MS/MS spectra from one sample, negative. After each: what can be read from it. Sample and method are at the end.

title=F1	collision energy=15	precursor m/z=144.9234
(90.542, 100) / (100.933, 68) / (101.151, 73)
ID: Likely inorganic or metal-containing ion. A better scan would help confirm this. It comes off at 712 s.

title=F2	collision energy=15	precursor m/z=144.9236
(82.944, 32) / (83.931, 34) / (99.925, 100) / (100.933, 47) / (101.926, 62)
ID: Likely inorganic or metal-containing ion. A better scan would help confirm this. It comes off at 737 s.

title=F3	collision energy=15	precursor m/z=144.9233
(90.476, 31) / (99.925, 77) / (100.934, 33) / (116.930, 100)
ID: Likely metal adduct ion. It comes off at 750 s.

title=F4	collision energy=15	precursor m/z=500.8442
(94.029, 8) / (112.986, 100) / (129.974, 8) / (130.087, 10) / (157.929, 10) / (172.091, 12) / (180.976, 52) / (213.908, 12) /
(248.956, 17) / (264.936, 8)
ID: Likely inorganic or metal-containing ion. It comes off at 790 s.

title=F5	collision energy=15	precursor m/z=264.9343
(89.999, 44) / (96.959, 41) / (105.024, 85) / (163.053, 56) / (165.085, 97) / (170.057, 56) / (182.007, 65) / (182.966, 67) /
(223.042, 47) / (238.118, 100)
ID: Likely inorganic or metal-containing ion. A better scan would help confirm this. It comes off at 797 s.

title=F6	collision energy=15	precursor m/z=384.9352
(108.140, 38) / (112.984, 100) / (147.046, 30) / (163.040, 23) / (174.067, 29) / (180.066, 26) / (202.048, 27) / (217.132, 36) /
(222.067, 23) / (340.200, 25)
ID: Likely inorganic or metal-containing ion. A better scan would help confirm this. It comes off at 802 s.

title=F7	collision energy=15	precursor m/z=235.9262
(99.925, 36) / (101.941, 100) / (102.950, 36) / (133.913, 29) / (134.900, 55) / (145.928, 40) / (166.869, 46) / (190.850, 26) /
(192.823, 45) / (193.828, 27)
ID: Likely inorganic or metal-containing ion. A better scan would help confirm this. It comes off at 812 s.

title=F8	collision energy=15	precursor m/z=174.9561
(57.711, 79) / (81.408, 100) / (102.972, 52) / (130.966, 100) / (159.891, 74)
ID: Likely inorganic or metal-containing ion. A better scan would help confirm this. It comes off at 817 s.

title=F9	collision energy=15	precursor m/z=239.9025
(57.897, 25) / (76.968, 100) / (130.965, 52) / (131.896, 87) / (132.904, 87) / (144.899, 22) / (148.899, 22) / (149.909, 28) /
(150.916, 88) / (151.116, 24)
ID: Likely inorganic or metal-containing ion. It comes off at 818 s.

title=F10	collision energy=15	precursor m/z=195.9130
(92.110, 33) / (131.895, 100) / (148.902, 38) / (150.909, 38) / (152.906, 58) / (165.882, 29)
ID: Composition C5HCl3NO-; not identified further. A better scan would help confirm this. Much of the strong signal is not assigned to this ion. It comes off at 822 s.

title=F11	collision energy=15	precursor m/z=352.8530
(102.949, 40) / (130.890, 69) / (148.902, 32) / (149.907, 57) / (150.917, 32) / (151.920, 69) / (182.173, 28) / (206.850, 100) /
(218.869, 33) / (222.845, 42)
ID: Likely inorganic or metal-containing ion. A better scan would help confirm this. It comes off at 833 s.

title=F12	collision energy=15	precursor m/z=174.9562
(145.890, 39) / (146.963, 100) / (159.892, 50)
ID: Likely inorganic or metal-containing ion. A better scan would help confirm this. It comes off at 840 s.

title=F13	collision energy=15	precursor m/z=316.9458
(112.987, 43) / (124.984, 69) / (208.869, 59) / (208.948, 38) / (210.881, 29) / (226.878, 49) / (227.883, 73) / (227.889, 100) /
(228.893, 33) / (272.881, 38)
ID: Likely inorganic or metal-containing ion. A better scan would help confirm this. It comes off at 861 s.

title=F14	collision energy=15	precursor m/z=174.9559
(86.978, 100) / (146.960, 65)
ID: Likely inorganic or metal-containing ion. A better scan would help confirm this. It comes off at 864 s.

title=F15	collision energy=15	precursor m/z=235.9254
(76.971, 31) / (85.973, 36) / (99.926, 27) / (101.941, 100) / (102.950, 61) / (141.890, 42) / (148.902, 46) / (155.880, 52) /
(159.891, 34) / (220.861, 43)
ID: Likely inorganic or metal-containing ion. A better scan would help confirm this. It comes off at 870 s.

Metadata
Instrument: Waters SYNAPT G2-S
